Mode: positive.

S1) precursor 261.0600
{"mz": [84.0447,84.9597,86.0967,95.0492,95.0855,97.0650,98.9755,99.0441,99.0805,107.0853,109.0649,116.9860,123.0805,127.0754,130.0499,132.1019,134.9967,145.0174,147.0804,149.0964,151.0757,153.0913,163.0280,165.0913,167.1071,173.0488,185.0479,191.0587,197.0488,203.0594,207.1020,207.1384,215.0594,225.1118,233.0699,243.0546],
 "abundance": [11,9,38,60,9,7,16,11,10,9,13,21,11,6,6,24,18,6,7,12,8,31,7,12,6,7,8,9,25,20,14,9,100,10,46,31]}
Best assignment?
Small ions: 130.0499 C5H8NO3+, 109.0649 C7H9O+, 99.0805 C6H11O+, 99.0441 C5H7O2+, 97.0650 C6H9O+, 95.0492 C6H7O+, 84.0447 C4H6NO+. Retention time: 1.2 min.

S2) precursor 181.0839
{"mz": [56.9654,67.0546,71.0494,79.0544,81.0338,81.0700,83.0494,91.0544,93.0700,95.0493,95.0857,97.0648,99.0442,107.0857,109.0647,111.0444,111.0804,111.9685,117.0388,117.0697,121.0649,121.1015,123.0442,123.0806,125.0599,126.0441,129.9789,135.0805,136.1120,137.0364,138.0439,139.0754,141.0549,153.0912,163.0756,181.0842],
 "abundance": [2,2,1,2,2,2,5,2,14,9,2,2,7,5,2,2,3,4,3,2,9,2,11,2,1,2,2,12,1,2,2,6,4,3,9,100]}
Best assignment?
Best ion formula, uncertain: C8H14NaO3+. This spectrum alone may not be enough to confirm it. Retention time: 1.2 min.
Peaks: 67.0546: C5H7+ (loss of C3H7NaO3); 71.0494: C4H7O+ (loss of C4H7NaO2); 79.0544: C6H7+ (loss of C2H7NaO3); 81.0338: C5H5O+ (loss of C3H9NaO2); 81.0700: C6H9+ (loss of C2H5NaO3); 83.0494: C5H7O+ (loss of C3H7NaO2); 91.0544: C7H7+ (loss of CH7NaO3); 93.0700: C7H9+ (loss of CH5NaO3); 95.0493: C6H7O+ (loss of C2H7NaO2); 95.0857: C7H11+ (loss of CH3NaO3); 97.0648: C6H9O+ (loss of C2H5NaO2); 99.0442: C5H7O2+ (loss of C3H7NaO); 107.0857: C8H11+ (loss of H3NaO3); 109.0647: C7H9O+ (loss of CH5NaO2); 111.0444: C6H7O2+ (loss of C2H7NaO); 111.0804: C7H11O+ (loss of CH3NaO2); 121.0649: C8H9O+ (loss of H5NaO2); 125.0599: C7H9O2+ (loss of CH5NaO); 139.0754: C8H11O2+ (loss of H3NaO); 181.0842: C8H14NaO3+ (precursor)

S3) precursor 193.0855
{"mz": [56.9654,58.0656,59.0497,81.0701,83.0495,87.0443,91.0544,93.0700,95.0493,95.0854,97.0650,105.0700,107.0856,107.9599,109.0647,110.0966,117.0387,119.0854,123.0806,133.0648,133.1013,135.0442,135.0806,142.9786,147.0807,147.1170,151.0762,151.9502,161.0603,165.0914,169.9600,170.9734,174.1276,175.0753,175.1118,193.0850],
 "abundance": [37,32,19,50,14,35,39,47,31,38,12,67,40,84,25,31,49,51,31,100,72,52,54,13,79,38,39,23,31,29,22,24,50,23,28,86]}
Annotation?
The ion is C11H13O3+. This scan alone may not settle the call. Retention time: 1.3 min.
Peaks: 59.0497: C3H7O+ (loss of C8H6O2); 81.0701: C6H9+ (loss of C5H4O3); 83.0495: C5H7O+ (loss of C6H6O2); 87.0443: C4H7O2+ (loss of C7H6O); 91.0544: C7H7+ (loss of C4H6O3); 93.0700: C7H9+ (loss of C4H4O3); 95.0493: C6H7O+ (loss of C5H6O2); 95.0854: C7H11+ (loss of C4H2O3); 97.0650: C6H9O+ (loss of C5H4O2); 105.0700: C8H9+ (loss of C3H4O3); 107.0856: C8H11+ (loss of C3H2O3); 109.0647: C7H9O+ (loss of C4H4O2); 119.0854: C9H11+ (loss of C2H2O3); 133.0648: C9H9O+ (loss of C2H4O2); 135.0442: C8H7O2+ (loss of C3H6O); 147.0807: C10H11O+ (loss of CH2O2); 151.0762: C9H11O2+ (loss of C2H2O); 161.0603: C10H9O2+ (loss of CH4O); 165.0914: C10H13O2+ (loss of CO); 175.0753: C11H11O2+ (loss of H2O); 193.0850: C11H13O3+ (precursor)

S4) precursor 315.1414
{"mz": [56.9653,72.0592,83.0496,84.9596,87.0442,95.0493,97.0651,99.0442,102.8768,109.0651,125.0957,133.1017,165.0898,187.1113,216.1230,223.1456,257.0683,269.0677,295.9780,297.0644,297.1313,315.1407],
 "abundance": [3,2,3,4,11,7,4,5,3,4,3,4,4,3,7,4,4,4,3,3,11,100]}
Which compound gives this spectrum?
Ranked ion formulas (unconfirmed): C19H23O2S+, score 0.32. Neutral losses: H2O to 297.1313. Small ions: 109.0651 C7H9O+, 99.0442 C5H7O2+, 97.0651 C6H9O+, 95.0493 C6H7O+, 87.0442 C4H7O2+, 83.0496 C5H7O+. Retention time: 1.3 min.

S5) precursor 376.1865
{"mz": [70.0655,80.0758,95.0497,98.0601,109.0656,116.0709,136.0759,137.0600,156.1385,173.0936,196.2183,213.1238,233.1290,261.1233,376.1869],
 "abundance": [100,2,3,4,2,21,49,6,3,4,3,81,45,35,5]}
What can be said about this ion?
[M+H]+ of C19H25N3O5; probably Tyr-Pro-Pro, NC(Cc1ccc(O)cc1)C(=O)N1CCCC1C(=O)N1CCCC1C(=O)O or a near isomer. Likely class: Polypeptides. Retention time: 1.3 min.
Peaks: 70.0655: C4H8N+; 116.0709: C5H10NO2+; 136.0759: C8H10NO+; 137.0600: C8H9O2+; 213.1238: C10H17N2O3+ (loss of C9H9NO2); 233.1290: C13H17N2O2+ (loss of C6H9NO3); 261.1233: C14H17N2O3+ (loss of C5H9NO2); 376.1869: C19H26N3O5+ (precursor)
Possible structures for C19H25N3O5 [M+H]+ (probability): Tyr-Pro-Pro, NC(Cc1ccc(O)cc1)C(=O)N1CCCC1C(=O)N1CCCC1C(=O)O 75%; other 25%

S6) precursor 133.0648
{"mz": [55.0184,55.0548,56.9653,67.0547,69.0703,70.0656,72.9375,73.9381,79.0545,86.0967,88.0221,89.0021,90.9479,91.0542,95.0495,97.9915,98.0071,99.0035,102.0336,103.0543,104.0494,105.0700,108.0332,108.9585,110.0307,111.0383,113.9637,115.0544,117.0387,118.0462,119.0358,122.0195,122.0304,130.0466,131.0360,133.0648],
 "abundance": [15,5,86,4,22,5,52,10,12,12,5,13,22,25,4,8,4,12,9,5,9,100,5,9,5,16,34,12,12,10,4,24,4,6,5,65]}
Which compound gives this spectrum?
Neutral losses: H2O to 115.0544, CO to 105.0700, C2H2O to 91.0542, C6H6 to 55.0184. Small ions: 115.0544 C9H7+, 105.0700 C8H9+, 104.0494 C7H6N+, 102.0336 C7H4N+, 91.0542 C7H7+, 86.0967 C5H12N+, 79.0545 C6H7+, 69.0703 C5H9+, 55.0548 C4H7+, 55.0184 C3H3O+. Commonly read as 91.0542 (benzyl or tropylium), though other structures fit. Retention time: 1.3 min.

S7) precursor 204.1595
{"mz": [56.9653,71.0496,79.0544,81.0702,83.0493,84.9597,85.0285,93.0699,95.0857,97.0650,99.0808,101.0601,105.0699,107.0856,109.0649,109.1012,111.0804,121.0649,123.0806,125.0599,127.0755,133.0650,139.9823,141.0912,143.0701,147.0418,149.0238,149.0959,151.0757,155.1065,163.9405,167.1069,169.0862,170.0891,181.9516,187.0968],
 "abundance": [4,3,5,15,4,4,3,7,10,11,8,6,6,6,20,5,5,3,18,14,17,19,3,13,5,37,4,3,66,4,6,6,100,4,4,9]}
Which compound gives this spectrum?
C10H22NO3+; most likely C10H18O3 as [M+NH4]+. No structure assigned. Much of the strong signal is not assigned to this ion. Retention time: 1.3 min.

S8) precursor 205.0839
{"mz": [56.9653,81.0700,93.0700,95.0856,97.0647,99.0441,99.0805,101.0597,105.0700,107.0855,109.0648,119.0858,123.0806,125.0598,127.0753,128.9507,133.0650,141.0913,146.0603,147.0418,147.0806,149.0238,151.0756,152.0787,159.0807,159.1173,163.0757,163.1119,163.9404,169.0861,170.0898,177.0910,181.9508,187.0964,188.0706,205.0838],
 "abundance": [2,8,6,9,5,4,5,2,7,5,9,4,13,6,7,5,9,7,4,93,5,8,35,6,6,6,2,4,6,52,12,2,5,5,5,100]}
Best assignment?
C10H14NaO3+; most likely C10H14O3 as [M+Na]+. No structure assigned. Retention time: 1.3 min.
Peaks: 81.0700: C6H9+ (loss of C4H5NaO3); 93.0700: C7H9+ (loss of C3H5NaO3); 95.0856: C7H11+ (loss of C3H3NaO3); 97.0647: C6H9O+ (loss of C4H5NaO2); 99.0441: C5H7O2+ (loss of C5H7NaO); 99.0805: C6H11O+ (loss of C4H3NaO2); 105.0700: C8H9+ (loss of C2H5NaO3); 107.0855: C8H11+ (loss of C2H3NaO3); 109.0648: C7H9O+ (loss of C3H5NaO2); 119.0858: C9H11+ (loss of CH3NaO3); 125.0598: C7H9O2+ (loss of C3H5NaO); 127.0753: C7H11O2+ (loss of C3H3NaO); 133.0650: C9H9O+ (loss of CH5NaO2); 141.0913: C8H13O2+ (loss of C2HNaO); 147.0418: C7H8NaO2+ (loss of C3H6O); 147.0806: C10H11O+ (loss of H3NaO2); 151.0756: C9H11O2+ (loss of CH3NaO); 169.0861: C9H13O3+ (loss of CHNa); 205.0838: C10H14NaO3+ (precursor)

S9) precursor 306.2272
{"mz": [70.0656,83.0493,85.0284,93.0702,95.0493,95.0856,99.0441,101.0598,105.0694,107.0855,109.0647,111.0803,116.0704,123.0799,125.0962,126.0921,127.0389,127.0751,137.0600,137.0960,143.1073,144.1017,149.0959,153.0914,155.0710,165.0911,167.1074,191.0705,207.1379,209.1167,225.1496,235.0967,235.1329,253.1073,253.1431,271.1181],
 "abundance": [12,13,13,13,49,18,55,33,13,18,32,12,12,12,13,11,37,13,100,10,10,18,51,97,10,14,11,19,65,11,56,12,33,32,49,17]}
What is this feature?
Best ion formula, uncertain: C15H32NO5+. This scan alone may not settle the call. Retention time: 1.3 min.
Peaks: 83.0493: C5H7O+; 85.0284: C4H5O2+; 93.0702: C7H9+; 95.0493: C6H7O+; 95.0856: C7H11+; 99.0441: C5H7O2+; 101.0598: C5H9O2+; 105.0694: C8H9+; 107.0855: C8H11+ (loss of C7H21NO5); 109.0647: C7H9O+ (loss of C8H23NO4); 111.0803: C7H11O+ (loss of C8H21NO4); 127.0389: C6H7O3+ (loss of C9H25NO2); 127.0751: C7H11O2+ (loss of C8H21NO3); 137.0600: C8H9O2+ (loss of C7H23NO3); 137.0960: C9H13O+ (loss of C6H19NO4); 143.1073: C8H15O2+ (loss of C7H17NO3); 155.0710: C8H11O3+ (loss of C7H21NO2); 165.0911: C10H13O2+ (loss of C5H19NO3); 167.1074: C10H15O2+ (loss of C5H17NO3); 207.1379: C13H19O2+ (loss of C2H13NO3); 225.1496: C13H21O3+ (loss of C2H11NO2)

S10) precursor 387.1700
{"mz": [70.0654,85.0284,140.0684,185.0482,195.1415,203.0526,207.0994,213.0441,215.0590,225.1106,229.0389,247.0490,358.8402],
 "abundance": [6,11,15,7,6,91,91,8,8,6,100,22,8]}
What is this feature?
Small ions: 85.0284 C4H5O2+, 70.0654 C4H8N+. Retention time: 1.3 min.

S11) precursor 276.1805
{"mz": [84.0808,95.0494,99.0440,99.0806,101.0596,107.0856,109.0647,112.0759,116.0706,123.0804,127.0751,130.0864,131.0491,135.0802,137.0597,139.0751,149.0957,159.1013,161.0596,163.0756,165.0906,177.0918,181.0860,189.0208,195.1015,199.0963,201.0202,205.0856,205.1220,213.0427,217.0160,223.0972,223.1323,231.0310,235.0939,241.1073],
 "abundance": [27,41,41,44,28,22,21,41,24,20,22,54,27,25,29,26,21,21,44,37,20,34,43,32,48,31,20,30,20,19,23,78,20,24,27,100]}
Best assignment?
C13H26NO5+; most likely C13H25NO5 as [M+H]+. No structure assigned. This scan alone may not settle the call. Retention time: 1.4 min.
Peaks: 84.0808: C5H10N+ (loss of C8H16O5); 95.0494: C6H7O+ (loss of C7H19NO4); 99.0440: C5H7O2+ (loss of C8H19NO3); 99.0806: C6H11O+ (loss of C7H15NO4); 101.0596: C5H9O2+ (loss of C8H17NO3); 107.0856: C8H11+ (loss of C5H15NO5); 109.0647: C7H9O+ (loss of C6H17NO4); 112.0759: C6H10NO+ (loss of C7H16O4); 116.0706: C5H10NO2+ (loss of C8H16O3); 127.0751: C7H11O2+ (loss of C6H15NO3); 130.0864: C6H12NO2+ (loss of C7H14O3); 131.0491: C9H7O+ (loss of C4H19NO4); 137.0597: C8H9O2+ (loss of C5H17NO3); 139.0751: C8H11O2+ (loss of C5H15NO3); 159.1013: C8H15O3+ (loss of C5H11NO2); 163.0756: C10H11O2+ (loss of C3H15NO3); 165.0906: C10H13O2+ (loss of C3H13NO3); 177.0918: C11H13O2+ (loss of C2H13NO3); 181.0860: C10H13O3+ (loss of C3H13NO2); 195.1015: C11H15O3+ (loss of C2H11NO2); 199.0963: C10H15O4+ (loss of C3H11NO); 205.1220: C13H17O2+ (loss of H9NO3); 223.1323: C13H19O3+ (loss of 2 H2O + NH3)

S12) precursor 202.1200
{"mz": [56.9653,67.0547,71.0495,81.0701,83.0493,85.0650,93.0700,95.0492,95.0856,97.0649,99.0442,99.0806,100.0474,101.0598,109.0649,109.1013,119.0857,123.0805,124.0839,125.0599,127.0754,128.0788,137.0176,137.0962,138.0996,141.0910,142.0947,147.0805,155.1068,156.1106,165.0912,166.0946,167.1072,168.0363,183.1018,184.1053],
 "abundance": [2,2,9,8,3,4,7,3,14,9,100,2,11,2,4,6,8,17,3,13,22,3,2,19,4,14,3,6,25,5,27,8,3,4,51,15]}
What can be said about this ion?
Small ions: 155.1068 C9H15O2+, 137.0962 C9H13O+, 127.0754 C7H11O2+, 125.0599 C7H9O2+, 119.0857 C9H11+, 109.1013 C8H13+, 99.0442 C5H7O2+, 97.0649 C6H9O+, 95.0856 C7H11+, 93.0700 C7H9+, 81.0701 C6H9+, 71.0495 C4H7O+. Retention time: 1.4 min.

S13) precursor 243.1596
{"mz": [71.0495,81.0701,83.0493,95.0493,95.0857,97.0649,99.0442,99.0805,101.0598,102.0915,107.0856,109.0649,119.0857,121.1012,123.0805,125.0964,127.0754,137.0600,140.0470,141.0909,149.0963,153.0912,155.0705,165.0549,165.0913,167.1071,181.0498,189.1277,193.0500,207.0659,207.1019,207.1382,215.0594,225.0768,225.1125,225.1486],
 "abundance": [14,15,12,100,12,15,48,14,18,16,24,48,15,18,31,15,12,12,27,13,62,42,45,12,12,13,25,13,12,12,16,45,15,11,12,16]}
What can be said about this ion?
C13H23O4+; most likely C13H22O4 as [M+H]+. No structure assigned. Retention time: 1.4 min.
Peaks: 71.0495: C4H7O+ (loss of C9H16O3); 81.0701: C6H9+ (loss of C7H14O4); 83.0493: C5H7O+ (loss of C8H16O3); 95.0493: C6H7O+ (loss of C7H16O3); 95.0857: C7H11+ (loss of C6H12O4); 97.0649: C6H9O+ (loss of C7H14O3); 99.0442: C5H7O2+ (loss of C8H16O2); 99.0805: C6H11O+ (loss of C7H12O3); 101.0598: C5H9O2+ (loss of C8H14O2); 107.0856: C8H11+ (loss of C5H12O4); 109.0649: C7H9O+ (loss of C6H14O3); 119.0857: C9H11+ (loss of C4H12O4); 127.0754: C7H11O2+ (loss of C6H12O2); 140.0470: C7H8O3+•; 141.0909: C8H13O2+ (loss of C5H10O2); 155.0705: C8H11O3+ (loss of C5H12O); 165.0913: C10H13O2+ (loss of C3H10O2); 167.1071: C10H15O2+ (loss of C3H8O2); 189.1277: C13H17O+ (loss of 3 H2O); 207.1382: C13H19O2+ (loss of 2 H2O); 225.1486: C13H21O3+ (loss of H2O)

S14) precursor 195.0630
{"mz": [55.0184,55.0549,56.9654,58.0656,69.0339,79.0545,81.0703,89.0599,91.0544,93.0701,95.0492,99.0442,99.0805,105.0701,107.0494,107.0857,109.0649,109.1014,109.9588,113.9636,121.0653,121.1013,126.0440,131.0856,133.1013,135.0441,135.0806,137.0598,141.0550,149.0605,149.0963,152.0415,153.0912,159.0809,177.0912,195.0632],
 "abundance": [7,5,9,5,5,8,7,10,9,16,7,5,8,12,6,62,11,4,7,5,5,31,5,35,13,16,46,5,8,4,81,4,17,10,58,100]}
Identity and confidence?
Best ion formula, uncertain: C8H12NaO4+. Retention time: 1.4 min.

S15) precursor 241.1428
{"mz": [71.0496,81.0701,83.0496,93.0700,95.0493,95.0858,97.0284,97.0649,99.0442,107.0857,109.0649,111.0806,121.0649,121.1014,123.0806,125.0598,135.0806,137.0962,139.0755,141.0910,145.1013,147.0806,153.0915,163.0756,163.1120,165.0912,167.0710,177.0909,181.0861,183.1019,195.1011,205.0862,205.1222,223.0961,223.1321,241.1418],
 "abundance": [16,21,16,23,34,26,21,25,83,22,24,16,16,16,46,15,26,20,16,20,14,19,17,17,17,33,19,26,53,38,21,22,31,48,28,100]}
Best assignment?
Neutral losses: H2O to 223.1321, 2 H2O to 205.1222, C2H6O to 195.1011, C6H10O4 to 95.0858. Small ions: 167.0710 C9H11O3+, 163.1120 C11H15O+, 137.0962 C9H13O+, 125.0598 C7H9O2+, 121.0649 C8H9O+, 111.0806 C7H11O+, 109.0649 C7H9O+, 107.0857 C8H11+, 99.0442 C5H7O2+, 97.0649 C6H9O+, 95.0858 C7H11+, 95.0493 C6H7O+, 93.0700 C7H9+, 83.0496 C5H7O+, 81.0701 C6H9+, 71.0496 C4H7O+. Retention time: 1.4 min.

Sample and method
Species: Homo sapiens
MS platform: Q Exactive
Study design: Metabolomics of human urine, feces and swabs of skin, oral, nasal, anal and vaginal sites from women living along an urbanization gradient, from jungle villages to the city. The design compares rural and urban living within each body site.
Method: C18 positive ESI, Q Exactive
Clinical group: healthy
Material: oral cavity
Extract: ethanol-water (9:1)
Project: Amerindians UrbanizationGradient
Keywords: feces, urine, skin, urban
